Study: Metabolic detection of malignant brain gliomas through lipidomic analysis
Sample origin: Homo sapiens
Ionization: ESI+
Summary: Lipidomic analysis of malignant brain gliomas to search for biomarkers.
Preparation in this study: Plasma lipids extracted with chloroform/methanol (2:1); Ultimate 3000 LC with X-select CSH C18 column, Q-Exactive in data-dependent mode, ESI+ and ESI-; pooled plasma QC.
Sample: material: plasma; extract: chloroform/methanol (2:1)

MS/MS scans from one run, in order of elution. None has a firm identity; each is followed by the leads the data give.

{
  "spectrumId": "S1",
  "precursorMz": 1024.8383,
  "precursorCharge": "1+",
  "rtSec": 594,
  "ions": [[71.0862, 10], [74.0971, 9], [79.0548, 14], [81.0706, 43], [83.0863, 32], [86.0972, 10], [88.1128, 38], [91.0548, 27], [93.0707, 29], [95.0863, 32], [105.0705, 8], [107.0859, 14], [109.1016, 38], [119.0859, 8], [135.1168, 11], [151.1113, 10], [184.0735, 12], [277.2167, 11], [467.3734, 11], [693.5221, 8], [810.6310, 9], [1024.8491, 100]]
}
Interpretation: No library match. Formula: undetermined. By mass alone: 135.1168 C10H15+, 119.0859 C9H11+, 109.1016 C8H13+, 107.0859 C8H11+, 105.0705 C8H9+, 95.0863 C7H11+, 93.0707 C7H9+, 91.0548 C7H7+, 88.1128 C5H14N+, 86.0972 C5H12N+, 83.0863 C6H11+, 81.0706 C6H9+, 79.0548 C6H7+, 74.0971 C4H12N+, 71.0862 C5H11+. Often a marker: 91.0548 (benzyl or tropylium); isomers are possible.

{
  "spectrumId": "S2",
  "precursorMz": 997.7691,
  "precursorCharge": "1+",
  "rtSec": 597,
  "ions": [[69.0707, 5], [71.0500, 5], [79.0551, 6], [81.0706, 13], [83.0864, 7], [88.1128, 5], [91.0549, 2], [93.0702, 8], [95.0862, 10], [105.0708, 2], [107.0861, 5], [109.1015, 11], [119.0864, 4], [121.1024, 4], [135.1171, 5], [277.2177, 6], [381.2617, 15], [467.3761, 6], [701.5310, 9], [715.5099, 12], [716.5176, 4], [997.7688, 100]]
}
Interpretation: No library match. Formula: undetermined. By mass alone: 135.1171 C10H15+, 121.1024 C9H13+, 119.0864 C9H11+, 109.1015 C8H13+, 107.0861 C8H11+, 105.0708 C8H9+, 95.0862 C7H11+, 93.0702 C7H9+, 91.0549 C7H7+, 88.1128 C5H14N+, 83.0864 C6H11+, 81.0706 C6H9+, 79.0551 C6H7+, 71.0500 C4H7O+, 69.0707 C5H9+. Often a marker: 91.0549 (benzyl or tropylium); isomers are possible.

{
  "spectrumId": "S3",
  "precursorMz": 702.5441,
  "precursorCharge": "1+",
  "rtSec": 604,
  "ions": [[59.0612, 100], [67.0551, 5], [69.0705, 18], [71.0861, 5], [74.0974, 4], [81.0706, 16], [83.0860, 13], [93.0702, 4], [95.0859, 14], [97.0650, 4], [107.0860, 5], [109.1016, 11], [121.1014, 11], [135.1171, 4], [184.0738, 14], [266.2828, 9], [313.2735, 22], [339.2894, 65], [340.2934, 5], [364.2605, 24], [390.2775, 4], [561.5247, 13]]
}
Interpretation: Best ion formula, uncertain: C39H77NO7P+. Class: Glycerophospholipids.
Peak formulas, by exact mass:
  561.5247: C37H69O3+
  364.2605: C18H39NO4P+
  339.2894: C21H39O3+
  313.2735: C19H37O3+
  135.1171: C10H15+
  121.1014: C9H13+
  109.1016: C8H13+
  107.0860: C8H11+
  95.0859: C7H11+
  93.0702: C7H9+
  83.0860: C6H11+
  81.0706: C6H9+
  71.0861: C5H11+
  69.0705: C5H9+
  67.0551: C5H7+

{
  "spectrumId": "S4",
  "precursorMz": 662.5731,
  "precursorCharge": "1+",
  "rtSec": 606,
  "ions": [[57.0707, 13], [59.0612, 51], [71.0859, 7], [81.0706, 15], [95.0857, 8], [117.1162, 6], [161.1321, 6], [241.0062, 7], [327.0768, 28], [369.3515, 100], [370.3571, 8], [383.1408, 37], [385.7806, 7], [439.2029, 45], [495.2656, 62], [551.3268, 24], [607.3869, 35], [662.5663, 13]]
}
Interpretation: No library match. Formula: undetermined. By mass alone: 95.0857 C7H11+, 81.0706 C6H9+, 71.0859 C5H11+, 59.0612 C2H7N2+, 57.0707 C4H9+.

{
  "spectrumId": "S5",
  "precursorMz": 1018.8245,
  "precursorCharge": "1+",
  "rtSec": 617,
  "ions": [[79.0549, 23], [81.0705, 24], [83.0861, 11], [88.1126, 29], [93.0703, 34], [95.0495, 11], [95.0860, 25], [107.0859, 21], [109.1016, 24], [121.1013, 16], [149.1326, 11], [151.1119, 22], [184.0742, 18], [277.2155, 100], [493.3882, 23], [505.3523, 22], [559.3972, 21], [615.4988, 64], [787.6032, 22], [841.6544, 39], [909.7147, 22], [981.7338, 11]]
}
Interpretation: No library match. Formula: undetermined. By mass alone: 149.1326 C11H17+, 121.1013 C9H13+, 109.1016 C8H13+, 107.0859 C8H11+, 95.0860 C7H11+, 93.0703 C7H9+, 88.1126 C5H14N+, 83.0861 C6H11+, 81.0705 C6H9+, 79.0549 C6H7+.

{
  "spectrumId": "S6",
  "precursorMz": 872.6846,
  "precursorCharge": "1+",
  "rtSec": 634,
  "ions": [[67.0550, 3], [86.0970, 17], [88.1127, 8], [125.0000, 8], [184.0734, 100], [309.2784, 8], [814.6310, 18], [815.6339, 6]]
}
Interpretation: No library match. Formula: undetermined. By mass alone: 88.1127 C5H14N+, 86.0970 C5H12N+.

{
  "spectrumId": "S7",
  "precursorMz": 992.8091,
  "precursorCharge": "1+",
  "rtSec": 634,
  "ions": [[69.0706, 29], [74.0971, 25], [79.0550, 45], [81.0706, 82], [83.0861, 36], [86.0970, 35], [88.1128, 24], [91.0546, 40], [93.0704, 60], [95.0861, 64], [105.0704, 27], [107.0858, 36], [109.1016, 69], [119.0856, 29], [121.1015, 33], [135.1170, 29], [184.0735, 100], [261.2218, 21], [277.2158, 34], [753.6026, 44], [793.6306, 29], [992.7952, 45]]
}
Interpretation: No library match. Formula: undetermined. By mass alone: 135.1170 C10H15+, 121.1015 C9H13+, 119.0856 C9H11+, 109.1016 C8H13+, 107.0858 C8H11+, 105.0704 C8H9+, 95.0861 C7H11+, 93.0704 C7H9+, 91.0546 C7H7+, 88.1128 C5H14N+, 86.0970 C5H12N+, 83.0861 C6H11+, 81.0706 C6H9+, 79.0550 C6H7+, 74.0971 C4H12N+, 69.0706 C5H9+. Often a marker: 91.0546 (benzyl or tropylium); isomers are possible.

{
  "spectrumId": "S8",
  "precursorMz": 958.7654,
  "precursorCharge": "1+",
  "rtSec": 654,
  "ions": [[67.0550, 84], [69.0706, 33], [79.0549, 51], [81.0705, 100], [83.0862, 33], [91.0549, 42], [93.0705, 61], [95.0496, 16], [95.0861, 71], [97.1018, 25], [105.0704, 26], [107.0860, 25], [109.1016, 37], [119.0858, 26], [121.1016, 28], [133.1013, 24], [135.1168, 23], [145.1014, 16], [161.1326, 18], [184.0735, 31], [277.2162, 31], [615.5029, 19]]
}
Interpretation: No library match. Formula: undetermined. By mass alone: 161.1326 C12H17+, 145.1014 C11H13+, 135.1168 C10H15+, 133.1013 C10H13+, 121.1016 C9H13+, 119.0858 C9H11+, 109.1016 C8H13+, 107.0860 C8H11+, 105.0704 C8H9+, 97.1018 C7H13+, 95.0861 C7H11+, 95.0496 C6H7O+, 93.0705 C7H9+, 91.0549 C7H7+, 83.0862 C6H11+, 81.0705 C6H9+, 79.0549 C6H7+, 69.0706 C5H9+, 67.0550 C5H7+. Often a marker: 91.0549 (benzyl or tropylium); isomers are possible.
